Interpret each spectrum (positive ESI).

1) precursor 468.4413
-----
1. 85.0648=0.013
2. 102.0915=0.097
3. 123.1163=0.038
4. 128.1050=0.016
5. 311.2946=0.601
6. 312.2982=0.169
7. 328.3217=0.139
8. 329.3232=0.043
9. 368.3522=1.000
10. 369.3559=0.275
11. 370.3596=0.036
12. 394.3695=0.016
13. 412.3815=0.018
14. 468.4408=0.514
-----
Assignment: [M+H]+ of C29H57NO3; a weak lead is CCCCCCCCCCCCCCCCCC(=O)OCCN1C(C)(C)CC(O)CC1(C)C or something close to it. Class: Fatty Acyls. RT 5.5 min.
Peak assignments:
468.4408 = C29H58NO3+ precursor
368.3522 = C23H46NO2+ (C6H12O lost)
311.2946 = C20H39O2+ (C9H19NO lost)
102.0915 = C5H12NO+
Candidates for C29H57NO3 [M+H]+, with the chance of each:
CCCCCCCCCCCCCCCCCC(=O)OCCN1C(C)(C)CC(O)CC1(C)C: 0.63
none of these: 0.37

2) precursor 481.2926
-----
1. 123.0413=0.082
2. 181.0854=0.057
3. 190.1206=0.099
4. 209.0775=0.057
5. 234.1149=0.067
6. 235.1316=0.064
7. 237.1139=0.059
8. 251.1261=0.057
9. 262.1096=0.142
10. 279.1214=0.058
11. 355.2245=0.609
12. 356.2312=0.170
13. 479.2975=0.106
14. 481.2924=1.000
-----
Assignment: Ion C28H42NaO5+, likely [M+Na]+ of C28H42O5; structure open. This scan alone may not settle the call. RT 6.0 min.
Peak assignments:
481.2924 = C28H42NaO5+ precursor
356.2312 = C21H33NaO3+•
279.1214 = C15H19O5+
251.1261 = C14H19O4+
235.1316 = C14H19O3+
181.0854 = C10H13O3+
Candidates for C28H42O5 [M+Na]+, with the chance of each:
Chaxine B, CC(C)C(C)C=CC(C)C1CCC2C(=CC(=O)OC3(C)CCC(O)CC3=O)C(=O)CCC21C: 0.29
none of these: 0.71

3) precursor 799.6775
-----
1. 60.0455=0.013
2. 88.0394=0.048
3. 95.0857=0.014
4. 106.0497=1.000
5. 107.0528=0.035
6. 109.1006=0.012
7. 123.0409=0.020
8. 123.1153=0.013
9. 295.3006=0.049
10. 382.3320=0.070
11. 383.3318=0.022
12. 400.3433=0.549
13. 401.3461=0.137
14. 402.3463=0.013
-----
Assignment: Tentative composition C46H91N2O8+. Another ion of the same compound would help confirm this. RT 6.3 min.
Peak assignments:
400.3433 = C26H44N2O+•
106.0497 = C3H8NO3+
88.0394 = C3H6NO2+

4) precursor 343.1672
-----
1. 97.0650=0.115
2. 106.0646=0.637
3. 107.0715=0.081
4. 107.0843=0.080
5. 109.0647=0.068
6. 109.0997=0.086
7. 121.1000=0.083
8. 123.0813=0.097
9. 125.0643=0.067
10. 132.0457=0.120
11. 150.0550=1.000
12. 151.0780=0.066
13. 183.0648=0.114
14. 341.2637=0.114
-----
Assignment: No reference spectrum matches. No confident formula. Low-mass fragments fit 109.0647 C7H9O+, 106.0646 C7H8N+, 97.0650 C6H9O+. RT 5.4 min.

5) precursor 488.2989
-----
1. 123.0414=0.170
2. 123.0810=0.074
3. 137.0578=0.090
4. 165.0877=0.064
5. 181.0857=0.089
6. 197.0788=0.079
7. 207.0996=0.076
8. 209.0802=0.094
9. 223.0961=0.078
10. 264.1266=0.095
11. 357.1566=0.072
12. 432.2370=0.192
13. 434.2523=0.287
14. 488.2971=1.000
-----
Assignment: Tentative composition C26H43NNaO6+. RT 6.0 min.
Peak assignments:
488.2971 = C26H43NNaO6+ precursor
223.0961 = C12H15O4+
197.0788 = C8H14NaO4+
181.0857 = C10H13O3+
165.0877 = C8H14NaO2+

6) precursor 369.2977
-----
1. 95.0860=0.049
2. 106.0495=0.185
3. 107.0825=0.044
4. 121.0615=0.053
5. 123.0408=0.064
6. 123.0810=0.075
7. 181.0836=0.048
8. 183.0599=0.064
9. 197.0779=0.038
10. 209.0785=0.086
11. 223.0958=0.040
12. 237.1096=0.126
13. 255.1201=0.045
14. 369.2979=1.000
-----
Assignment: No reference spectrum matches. No confident formula. Low-mass fragments fit 106.0495 C3H8NO3+. RT 6.1 min.

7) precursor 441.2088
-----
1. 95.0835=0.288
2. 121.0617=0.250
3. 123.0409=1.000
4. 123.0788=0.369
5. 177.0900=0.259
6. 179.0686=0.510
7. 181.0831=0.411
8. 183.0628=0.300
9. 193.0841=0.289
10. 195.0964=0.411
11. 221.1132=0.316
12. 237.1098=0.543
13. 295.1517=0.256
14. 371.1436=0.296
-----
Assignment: Tentative composition C20H34NaO9+. This scan alone may not settle the call. RT 5.9 min.
Peak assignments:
295.1517 = C14H24NaO5+ (C6H10O4 lost)
237.1098 = C11H18NaO4+
183.0628 = C7H12NaO4+
181.0831 = C8H14NaO3+
177.0900 = C11H13O2+
121.0617 = C6H10NaO+

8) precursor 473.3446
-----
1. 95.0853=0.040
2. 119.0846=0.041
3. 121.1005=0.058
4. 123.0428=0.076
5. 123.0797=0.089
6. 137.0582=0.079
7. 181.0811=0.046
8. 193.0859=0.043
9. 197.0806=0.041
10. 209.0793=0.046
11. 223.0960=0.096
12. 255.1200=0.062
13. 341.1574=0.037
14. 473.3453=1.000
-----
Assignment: Tentative composition C24H50NaO7+. Another ion of the same compound would help confirm this. RT 5.6 min.

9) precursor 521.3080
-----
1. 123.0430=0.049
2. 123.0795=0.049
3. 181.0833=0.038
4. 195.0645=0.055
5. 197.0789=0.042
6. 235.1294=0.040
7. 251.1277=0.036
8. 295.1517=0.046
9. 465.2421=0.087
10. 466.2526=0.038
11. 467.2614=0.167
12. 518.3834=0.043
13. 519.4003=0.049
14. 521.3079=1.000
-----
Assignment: Ion C27H46NaO8+, likely [M+Na]+ of C27H46O8; structure open. This scan alone may not settle the call. RT 6.3 min.
Peak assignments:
521.3079 = C27H46NaO8+ precursor
466.2526 = C23H39NaO8+•
295.1517 = C14H24NaO5+
251.1277 = C14H19O4+
235.1294 = C12H20NaO3+
195.0645 = C10H11O4+
181.0833 = C8H14NaO3+

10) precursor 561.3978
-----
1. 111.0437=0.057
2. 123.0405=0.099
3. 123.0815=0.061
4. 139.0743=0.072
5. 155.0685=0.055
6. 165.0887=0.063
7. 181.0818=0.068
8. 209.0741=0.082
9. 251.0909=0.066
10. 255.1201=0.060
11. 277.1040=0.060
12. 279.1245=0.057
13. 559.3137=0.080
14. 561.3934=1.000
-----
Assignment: Tentative composition C28H58NaO9+. Another ion of the same compound would help confirm this. RT 5.5 min.

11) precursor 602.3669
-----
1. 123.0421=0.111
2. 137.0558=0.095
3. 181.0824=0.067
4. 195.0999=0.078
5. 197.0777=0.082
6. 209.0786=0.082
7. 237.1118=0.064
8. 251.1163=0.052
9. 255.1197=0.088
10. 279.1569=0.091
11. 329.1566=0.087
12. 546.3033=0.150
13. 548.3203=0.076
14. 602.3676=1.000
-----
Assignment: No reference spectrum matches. No confident formula. Precursor loses C4H8 to 546.3033. RT 6.3 min.

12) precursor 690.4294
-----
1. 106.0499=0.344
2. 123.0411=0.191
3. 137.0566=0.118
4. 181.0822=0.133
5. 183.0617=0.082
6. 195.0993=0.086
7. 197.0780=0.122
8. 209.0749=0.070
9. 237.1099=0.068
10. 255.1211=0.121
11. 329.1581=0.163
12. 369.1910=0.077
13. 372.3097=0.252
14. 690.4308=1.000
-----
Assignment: [M+Na]+ of C35H61N3O9; a weak lead is Enniatin A1, CCC(C)C1C(=O)OC(C(C)C)C(=O)N(C)C(C(C)CC)C(=O)OC(C(C)C)C(=O)N(C)C(C(C)C)C(=O)OC(C(C)C)C(=O)N1C or something close to it. Another ion of the same compound would help confirm this. RT 5.9 min.
Peak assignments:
690.4308 = C35H61N3NaO9+ precursor
372.3097 = C21H42NO4+
369.1910 = C19H29O7+
329.1581 = C16H25O7+
255.1211 = C13H19O5+
197.0780 = C8H14NaO4+
195.0993 = C9H16NaO3+
183.0617 = C7H12NaO4+
106.0499 = C3H8NO3+

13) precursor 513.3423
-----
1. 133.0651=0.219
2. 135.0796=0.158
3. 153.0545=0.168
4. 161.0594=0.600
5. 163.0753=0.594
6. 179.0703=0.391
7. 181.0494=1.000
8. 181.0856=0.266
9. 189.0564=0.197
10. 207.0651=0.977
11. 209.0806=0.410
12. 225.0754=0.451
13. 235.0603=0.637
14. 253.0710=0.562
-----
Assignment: Ion C28H49O8+, likely [M+H]+ of C28H48O8; structure open. RT 6.4 min.
Peak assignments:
235.0603 = C12H11O5+
225.0754 = C11H13O5+
207.0651 = C11H11O4+
181.0856 = C10H13O3+
181.0494 = C9H9O4+
179.0703 = C10H11O3+
163.0753 = C10H11O2+
161.0594 = C10H9O2+
153.0545 = C8H9O3+
135.0796 = C9H11O+
133.0651 = C9H9O+

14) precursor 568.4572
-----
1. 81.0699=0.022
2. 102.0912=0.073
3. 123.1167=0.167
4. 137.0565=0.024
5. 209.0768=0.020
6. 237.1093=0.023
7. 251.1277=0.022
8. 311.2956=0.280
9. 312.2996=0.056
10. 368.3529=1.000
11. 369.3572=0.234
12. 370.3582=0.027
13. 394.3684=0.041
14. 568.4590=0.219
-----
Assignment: Tentative composition C33H62NO6+. RT 5.6 min.

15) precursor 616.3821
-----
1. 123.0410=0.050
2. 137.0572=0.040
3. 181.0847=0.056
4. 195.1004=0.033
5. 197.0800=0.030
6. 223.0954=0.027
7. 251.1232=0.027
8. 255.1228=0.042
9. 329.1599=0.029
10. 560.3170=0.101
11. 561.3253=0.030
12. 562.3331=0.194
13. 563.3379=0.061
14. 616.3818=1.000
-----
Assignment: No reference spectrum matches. No confident formula. Precursor loses C4H8 to 560.3170. RT 6.4 min.

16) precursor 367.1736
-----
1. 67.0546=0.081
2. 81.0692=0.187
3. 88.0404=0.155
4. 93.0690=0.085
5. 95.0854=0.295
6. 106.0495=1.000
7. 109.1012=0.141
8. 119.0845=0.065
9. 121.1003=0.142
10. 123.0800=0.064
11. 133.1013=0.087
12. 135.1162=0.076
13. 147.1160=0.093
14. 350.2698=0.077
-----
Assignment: Tentative composition C17H28NaO7+. This spectrum alone may not be enough to confirm it. Much of the strong signal is not assigned to this ion. RT 5.3 min.

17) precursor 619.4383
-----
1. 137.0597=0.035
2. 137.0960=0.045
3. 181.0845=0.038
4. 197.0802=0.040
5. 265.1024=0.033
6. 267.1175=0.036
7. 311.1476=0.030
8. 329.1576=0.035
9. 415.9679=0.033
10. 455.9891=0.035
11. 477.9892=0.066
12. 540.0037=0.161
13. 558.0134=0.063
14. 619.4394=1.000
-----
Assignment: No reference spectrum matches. No confident formula. Low-mass fragments fit 137.0960 C9H13O+. RT 5.7 min.

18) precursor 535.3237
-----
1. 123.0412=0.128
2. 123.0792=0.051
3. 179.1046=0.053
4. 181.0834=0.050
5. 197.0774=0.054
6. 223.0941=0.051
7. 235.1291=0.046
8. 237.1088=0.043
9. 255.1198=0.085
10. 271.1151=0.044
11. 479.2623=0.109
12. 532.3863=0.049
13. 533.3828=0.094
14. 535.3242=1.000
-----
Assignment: Ion C28H48NaO8+, likely [M+Na]+ of C28H48O8; structure open. Another ion of the same compound would help confirm this. RT 6.4 min.
Peak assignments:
535.3242 = C28H48NaO8+ precursor
271.1151 = C11H20NaO6+
255.1198 = C11H20NaO5+
237.1088 = C11H18NaO4+
235.1291 = C12H20NaO3+
223.0941 = C10H16NaO4+
197.0774 = C8H14NaO4+
181.0834 = C8H14NaO3+
179.1046 = C9H16NaO2+

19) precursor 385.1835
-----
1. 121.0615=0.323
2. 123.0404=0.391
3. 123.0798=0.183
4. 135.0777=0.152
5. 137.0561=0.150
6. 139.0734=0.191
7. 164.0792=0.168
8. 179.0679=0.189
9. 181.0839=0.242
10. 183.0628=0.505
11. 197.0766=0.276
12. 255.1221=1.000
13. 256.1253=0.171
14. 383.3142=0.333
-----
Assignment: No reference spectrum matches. No confident formula. RT 6.3 min.

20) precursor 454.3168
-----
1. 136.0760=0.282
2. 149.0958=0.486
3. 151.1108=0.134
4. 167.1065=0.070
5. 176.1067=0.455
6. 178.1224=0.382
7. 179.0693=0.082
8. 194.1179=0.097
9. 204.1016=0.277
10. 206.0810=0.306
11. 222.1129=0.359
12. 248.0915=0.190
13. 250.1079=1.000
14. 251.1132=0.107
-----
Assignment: Tentative composition C25H44NO6+. Another ion of the same compound would help confirm this. RT 5.9 min.
Peak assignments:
248.0915 = C13H14NO4+
206.0810 = C11H12NO3+
204.1016 = C12H14NO2+
194.1179 = C11H16NO2+
179.0693 = C10H11O3+
178.1224 = C11H16NO+
176.1067 = C11H14NO+
167.1065 = C10H15O2+
151.1108 = C10H15O+
149.0958 = C10H13O+
136.0760 = C8H10NO+

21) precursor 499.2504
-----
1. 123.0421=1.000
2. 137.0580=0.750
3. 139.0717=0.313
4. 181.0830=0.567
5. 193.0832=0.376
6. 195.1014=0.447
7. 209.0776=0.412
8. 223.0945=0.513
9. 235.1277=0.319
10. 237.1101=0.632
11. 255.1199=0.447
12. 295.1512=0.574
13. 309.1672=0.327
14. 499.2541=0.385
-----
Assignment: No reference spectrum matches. No confident formula. RT 6.2 min.

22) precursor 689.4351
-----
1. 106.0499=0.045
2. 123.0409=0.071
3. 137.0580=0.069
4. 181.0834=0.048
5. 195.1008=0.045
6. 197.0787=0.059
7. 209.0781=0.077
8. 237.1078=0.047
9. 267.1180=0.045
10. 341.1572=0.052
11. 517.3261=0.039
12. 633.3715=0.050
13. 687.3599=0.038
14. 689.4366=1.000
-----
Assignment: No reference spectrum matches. No confident formula. Precursor loses C4H8 to 633.3715. Low-mass fragments fit 106.0499 C3H8NO3+. RT 6.3 min.

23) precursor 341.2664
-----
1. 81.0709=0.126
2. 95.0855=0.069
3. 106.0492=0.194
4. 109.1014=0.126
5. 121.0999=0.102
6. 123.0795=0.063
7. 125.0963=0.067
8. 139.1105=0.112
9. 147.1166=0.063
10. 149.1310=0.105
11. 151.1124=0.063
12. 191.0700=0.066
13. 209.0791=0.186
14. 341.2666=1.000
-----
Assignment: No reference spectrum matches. No confident formula. Low-mass fragments fit 125.0963 C8H13O+, 109.1014 C8H13+, 106.0492 C3H8NO3+, 95.0855 C7H11+. RT 5.6 min.

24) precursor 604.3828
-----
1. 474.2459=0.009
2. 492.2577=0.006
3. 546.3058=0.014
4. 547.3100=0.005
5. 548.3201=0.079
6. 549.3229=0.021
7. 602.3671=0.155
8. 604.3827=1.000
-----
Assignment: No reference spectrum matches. Ranked ion formulas (unconfirmed): C34H54NO8+, score 0.15. RT 6.3 min.

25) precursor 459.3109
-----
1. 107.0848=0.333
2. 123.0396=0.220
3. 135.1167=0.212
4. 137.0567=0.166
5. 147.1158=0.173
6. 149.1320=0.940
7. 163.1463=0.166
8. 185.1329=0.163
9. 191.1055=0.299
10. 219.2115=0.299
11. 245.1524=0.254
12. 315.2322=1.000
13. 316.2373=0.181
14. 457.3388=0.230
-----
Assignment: Ion C28H43O5+, likely [M+H]+ of C28H42O5; structure open. RT 6.0 min.
Peak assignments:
245.1524 = C16H21O2+
191.1055 = C12H15O2+
185.1329 = C14H17+
149.1320 = C11H17+
147.1158 = C11H15+
135.1167 = C10H15+
107.0848 = C8H11+
Candidates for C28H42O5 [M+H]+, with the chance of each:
Chaxine B, CC(C)C(C)C=CC(C)C1CCC2C(=CC(=O)OC3(C)CCC(O)CC3=O)C(=O)CCC21C: 0.31
none of these: 0.69

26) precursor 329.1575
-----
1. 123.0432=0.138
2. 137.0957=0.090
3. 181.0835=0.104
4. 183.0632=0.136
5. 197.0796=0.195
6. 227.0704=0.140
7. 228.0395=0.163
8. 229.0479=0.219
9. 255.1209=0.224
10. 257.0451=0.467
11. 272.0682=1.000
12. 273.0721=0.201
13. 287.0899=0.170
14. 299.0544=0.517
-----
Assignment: Tentative composition C14H26NaO7+. Another ion of the same compound would help confirm this. Much of the strong signal is not assigned to this ion. RT 6.3 min.

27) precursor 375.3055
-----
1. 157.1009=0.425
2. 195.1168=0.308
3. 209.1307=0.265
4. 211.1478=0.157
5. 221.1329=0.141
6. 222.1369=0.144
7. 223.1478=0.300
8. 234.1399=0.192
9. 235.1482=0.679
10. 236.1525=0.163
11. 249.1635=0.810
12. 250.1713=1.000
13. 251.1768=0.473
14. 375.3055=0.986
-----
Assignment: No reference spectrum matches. Ranked ion formulas (unconfirmed): C28H39+, score 0.67. Under C28H39+: assigned ions: 249.1635 C19H21+, 235.1482 C18H19+, 223.1478 C17H19+, 211.1478 C16H19+, 195.1168 C15H15+, 157.1009 C12H13+. RT 6.5 min.

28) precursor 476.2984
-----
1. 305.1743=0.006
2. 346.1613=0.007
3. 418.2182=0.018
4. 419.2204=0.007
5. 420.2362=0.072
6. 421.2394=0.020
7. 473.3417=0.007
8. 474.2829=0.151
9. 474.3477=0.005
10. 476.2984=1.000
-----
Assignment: Tentative composition C25H43NNaO6+. This scan alone may not settle the call. RT 5.9 min.

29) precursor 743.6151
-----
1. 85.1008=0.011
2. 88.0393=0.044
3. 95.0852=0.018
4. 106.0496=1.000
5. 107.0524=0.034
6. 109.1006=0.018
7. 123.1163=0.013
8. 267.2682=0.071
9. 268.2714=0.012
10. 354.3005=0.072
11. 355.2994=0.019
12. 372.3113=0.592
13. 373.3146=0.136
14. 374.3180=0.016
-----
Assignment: Ion C42H83N2O8+, likely [2M+H]+ of C21H41NO4; structure open. Another ion of the same compound would help confirm this. RT 5.9 min.
Peak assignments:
372.3113 = C24H40N2O+•
354.3005 = C21H40NO3+
267.2682 = C18H35O+
106.0496 = C3H8NO3+
88.0393 = C3H6NO2+

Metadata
Organism or sample type: Acrodontium salmoneum
MS platform: impact HD
Study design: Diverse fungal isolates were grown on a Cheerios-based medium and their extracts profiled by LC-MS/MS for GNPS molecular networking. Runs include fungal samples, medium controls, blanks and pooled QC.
Preparation in this study: Fungi grown on Cheerios-based solid medium, extracted, and analysed by LC-MS/MS on a Bruker impact HD QTOF.
Sample: material: fungal culture extract; medium: Cheerios-based medium
Study: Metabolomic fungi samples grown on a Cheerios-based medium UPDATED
